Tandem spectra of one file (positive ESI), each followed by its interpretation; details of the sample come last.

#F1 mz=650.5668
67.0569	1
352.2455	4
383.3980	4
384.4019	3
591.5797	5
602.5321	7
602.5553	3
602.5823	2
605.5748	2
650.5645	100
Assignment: The ion is C38H77NNaO5+. Another ion of the same compound would help confirm this. Retention 11.8 min.

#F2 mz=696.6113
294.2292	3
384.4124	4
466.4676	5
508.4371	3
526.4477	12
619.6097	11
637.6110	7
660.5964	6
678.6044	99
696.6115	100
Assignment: Likely inorganic or metal-containing ion. Retention 11.8 min.

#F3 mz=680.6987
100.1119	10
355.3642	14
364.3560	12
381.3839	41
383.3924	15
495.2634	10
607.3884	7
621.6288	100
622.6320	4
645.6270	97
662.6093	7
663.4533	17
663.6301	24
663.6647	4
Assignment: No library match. Formula: undetermined. Mass differences fit C3H9N to 621.6288. By mass alone: 100.1119 C6H14N+. Retention 11.8 min.

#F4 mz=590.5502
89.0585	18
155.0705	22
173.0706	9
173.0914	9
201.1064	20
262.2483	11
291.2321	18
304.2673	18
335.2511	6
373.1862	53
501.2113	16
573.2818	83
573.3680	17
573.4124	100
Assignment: The ion is C36H73NNaO3+. Another ion of the same compound would help confirm this. Retention 11.9 min.

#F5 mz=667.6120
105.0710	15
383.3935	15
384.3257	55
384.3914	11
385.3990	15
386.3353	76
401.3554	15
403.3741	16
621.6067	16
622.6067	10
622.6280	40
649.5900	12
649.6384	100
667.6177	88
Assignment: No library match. Formula: undetermined. Mass differences fit CH2O2 to 621.6067. Retention 11.8 min.

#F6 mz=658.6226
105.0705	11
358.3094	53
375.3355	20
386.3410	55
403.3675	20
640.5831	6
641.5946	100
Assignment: Best ion formula, uncertain: C42H80N3O2+. Retention 11.8 min.
Chance of each structure for C42H76N2O2 [M+NH4]+: 0.20 CCCCCCCCCCCCCCCCCC(=O)NCc1cccc(CNC(=O)CCCCCCCCCCCCCCC)c1 (in silico); 0.80 not listed
Annotated peaks: 105.0705 C8H9+; 358.3094 C24H40NO+; 375.3355 C24H43N2O+; 386.3410 C26H44NO+; 403.3675 C26H47N2O+; 641.5946 C42H77N2O2+ (NH3 lost)

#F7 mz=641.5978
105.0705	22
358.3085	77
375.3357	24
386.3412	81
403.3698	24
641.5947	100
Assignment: Likely formula C42H76N2O2 ([M+H]+, ion C42H77N2O2+). Retention 11.8 min.
Chance of each structure for C42H76N2O2 [M+H]+: 0.21 CCCCCCCCCCCCCCCCCC(=O)NCc1cccc(CNC(=O)CCCCCCCCCCCCCCC)c1 (in silico); 0.79 not listed
Annotated peaks: 105.0705 C8H9+; 358.3085 C24H40NO+; 375.3357 C24H43N2O+; 386.3412 C26H44NO+; 403.3698 C26H47N2O+; 641.5947 precursor

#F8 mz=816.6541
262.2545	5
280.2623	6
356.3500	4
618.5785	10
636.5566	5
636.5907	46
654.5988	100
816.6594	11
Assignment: A weak lead: HexCer 40:1;O4, C46H89NO10, [M+H]+. Retention 11.9 min.
Annotated peaks: 262.2545 C18H32N+; 280.2623 C18H34NO+; 356.3500 C22H46NO2+; 618.5785 C40H76NO3+; 636.5566 C39H74NO5+; 636.5907 C40H78NO4+; 654.5988 C40H80NO5+; 816.6594 precursor

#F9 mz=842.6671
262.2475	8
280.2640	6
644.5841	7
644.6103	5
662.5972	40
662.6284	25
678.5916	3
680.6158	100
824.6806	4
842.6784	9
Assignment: Probably HexCer 42:2;O4, C48H91NO10, as [M+H]+. Retention 11.8 min.
Annotated peaks: 280.2640 C18H34NO+; 644.5841 C38H78NO6+; 644.6103 C46H78N+; 662.5972 C38H80NO7+; 662.6284 C46H80NO+; 680.6158 C42H82NO5+; 842.6784 precursor

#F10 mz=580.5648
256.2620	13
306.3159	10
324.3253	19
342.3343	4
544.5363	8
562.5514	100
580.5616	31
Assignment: A weak lead: Cer 37:1;O2, C37H73NO3, [M+H]+. Retention 11.8 min.
Annotated peaks: 256.2620 C16H34NO+; 306.3159 C21H40N+; 324.3253 C21H42NO+; 562.5514 C37H72NO2+ (H2O lost); 580.5616 precursor

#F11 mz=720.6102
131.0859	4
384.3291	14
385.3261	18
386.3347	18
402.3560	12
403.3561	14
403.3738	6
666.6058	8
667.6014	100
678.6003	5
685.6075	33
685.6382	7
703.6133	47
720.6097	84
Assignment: Best ion formula, uncertain: C42H83NNaO6+. Another ion of the same compound would help confirm this. Retention 11.7 min.

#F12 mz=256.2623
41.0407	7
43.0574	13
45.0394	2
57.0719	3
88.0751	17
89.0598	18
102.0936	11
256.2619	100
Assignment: Likely formula C16H33NO ([M+H]+, ion C16H34NO+). Retention 11.9 min.

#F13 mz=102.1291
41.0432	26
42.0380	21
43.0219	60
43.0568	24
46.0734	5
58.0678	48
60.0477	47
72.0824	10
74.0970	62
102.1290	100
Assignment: Likely formula C6H15N ([M+H]+, ion C6H16N+). Some main peaks are unassigned, so the spectrum may be mixed. Retention 11.8 min.

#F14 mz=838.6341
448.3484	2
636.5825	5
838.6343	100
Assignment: Probably HexCer 40:1;O4, C46H89NO10, as [M+Na]+. Another ion of the same compound would help confirm this. Retention 11.9 min.

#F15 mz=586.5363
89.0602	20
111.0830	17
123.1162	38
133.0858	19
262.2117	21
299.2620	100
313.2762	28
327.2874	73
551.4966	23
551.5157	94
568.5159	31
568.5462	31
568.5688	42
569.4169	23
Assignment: Best ion formula, uncertain: C35H72NO5+. Retention 11.9 min.
Annotated peaks: 123.1162 C9H15+; 327.2874 C20H39O3+

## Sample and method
Source given for the study: unidentified soil organisms
Mass spectrometer: TripleTOF 5600
Material: soil
Method: positive mode, TripleTOF 5600
Project: Nitrogen deposition soil samples
MassIVE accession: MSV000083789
